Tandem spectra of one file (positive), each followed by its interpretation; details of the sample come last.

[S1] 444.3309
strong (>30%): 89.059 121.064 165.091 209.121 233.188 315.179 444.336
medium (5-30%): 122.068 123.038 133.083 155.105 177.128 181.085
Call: The ion is C24H46NO6+. A better scan would help confirm this. tR 624 s.

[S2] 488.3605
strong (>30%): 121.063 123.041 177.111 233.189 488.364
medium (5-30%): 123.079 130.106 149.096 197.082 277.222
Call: Best ion formula, uncertain: C26H50NO7+. A better scan would help confirm this. (p = 0.62). tR 627 s.
Peak formulas, by exact mass: 121.063 C8H9O+; 123.079 C8H11O+; 149.096 C10H13O+; 197.082 C13H11NO+•; 233.189 C16H25O+

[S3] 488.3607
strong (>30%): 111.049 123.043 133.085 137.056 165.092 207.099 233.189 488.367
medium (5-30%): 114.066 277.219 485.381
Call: Best ion formula, uncertain: C26H50NO7+. A better scan would help confirm this. tR 642 s.

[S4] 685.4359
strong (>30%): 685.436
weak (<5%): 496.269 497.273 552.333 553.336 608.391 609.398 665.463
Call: [M+Na]+ of C42H63O4P, probably Tris(2,4-di-tert-butylphenyl)phosphate, CC(C)(C)c1ccc(OP(=O)(Oc2ccc(C(C)(C)C)cc2C(C)(C)C)Oc2ccc(C(C)(C)C)cc2C(C)(C)C)c(C(C)(C)C)c1. Another ion of the same compound would help confirm this. (p = 0.75). tR 656 s.
Peak formulas, by exact mass: 553.336 C32H51NaO4P+ (C10H12 lost); 608.391 C36H58NaO4P+•; 609.398 C36H59NaO4P+ (C6H4 lost); 685.436 precursor

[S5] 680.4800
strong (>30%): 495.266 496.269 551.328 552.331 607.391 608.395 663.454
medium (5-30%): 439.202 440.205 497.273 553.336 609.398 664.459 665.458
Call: [M+NH4]+ of C42H63O4P, probably Tris(2,4-di-tert-butylphenyl)phosphate, CC(C)(C)c1ccc(OP(=O)(Oc2ccc(C(C)(C)C)cc2C(C)(C)C)Oc2ccc(C(C)(C)C)cc2C(C)(C)C)c(C(C)(C)C)c1. (p = 0.80). tR 656 s.
Peak formulas, by exact mass: 439.202 C26H32O4P+; 495.266 C30H40O4P+ (C12H27N lost); 551.328 C34H48O4P+ (C8H19N lost); 607.391 C38H56O4P+ (C4H11N lost); 663.454 C42H64O4P+ (NH3 lost)
Ranked candidates for C42H63O4P [M+NH4]+: Tris(2,4-di-tert-butylphenyl)phosphate, CC(C)(C)c1ccc(OP(=O)(Oc2ccc(C(C)(C)C)cc2C(C)(C)C)Oc2ccc(C(C)(C)C)cc2C(C)(C)C)c(C(C)(C)C)c1, p=80%; other, p=20%

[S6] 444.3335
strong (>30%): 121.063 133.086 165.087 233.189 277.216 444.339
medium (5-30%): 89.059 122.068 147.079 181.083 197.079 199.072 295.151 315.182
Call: The ion is C24H46NO6+. A better scan would help confirm this. tR 657 s.

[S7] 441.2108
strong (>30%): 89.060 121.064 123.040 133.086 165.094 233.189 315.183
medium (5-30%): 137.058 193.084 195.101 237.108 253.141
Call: Best ion formula, uncertain: C20H34NaO9+. A better scan would help confirm this. (p = 0.77). tR 677 s.
Peak formulas, by exact mass: 89.060 C4H9O2+; 121.064 C8H9O+; 133.086 C6H13O3+; 137.058 C8H9O2+; 193.084 C11H13O3+; 195.101 C11H15O3+; 233.189 C16H25O+; 237.108 C11H18NaO4+; 253.141 C12H22NaO4+ (C8H12O5 lost)

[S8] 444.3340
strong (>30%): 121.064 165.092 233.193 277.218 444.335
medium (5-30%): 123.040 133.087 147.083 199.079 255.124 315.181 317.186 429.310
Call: The ion is C24H46NO6+. A better scan would help confirm this. tR 690 s.

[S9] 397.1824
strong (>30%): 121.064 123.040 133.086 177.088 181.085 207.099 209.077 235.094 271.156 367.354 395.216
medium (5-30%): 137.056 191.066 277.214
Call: Ion C18H30NaO8+, likely [M+Na]+ of C18H30O8; structure open. A better scan would help confirm this. (p = 0.88). tR 725 s.
Peak formulas, by exact mass: 121.064 C8H9O+; 133.086 C6H13O3+; 137.056 C6H10NaO2+; 177.088 C9H14NaO2+; 181.085 C10H13O3+; 191.066 C9H12NaO3+; 207.099 C10H16NaO3+ (C8H14O5 lost); 209.077 C9H14NaO4+ (C9H16O4 lost); 235.094 C11H16NaO4+ (C7H14O4 lost)

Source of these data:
Source: Homo sapiens
Instrument: maXis
Study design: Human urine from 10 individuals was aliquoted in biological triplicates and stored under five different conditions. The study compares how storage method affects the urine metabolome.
Treatment: flash freeze
Material: urine
Project: Urine Storage Study 5.16.22
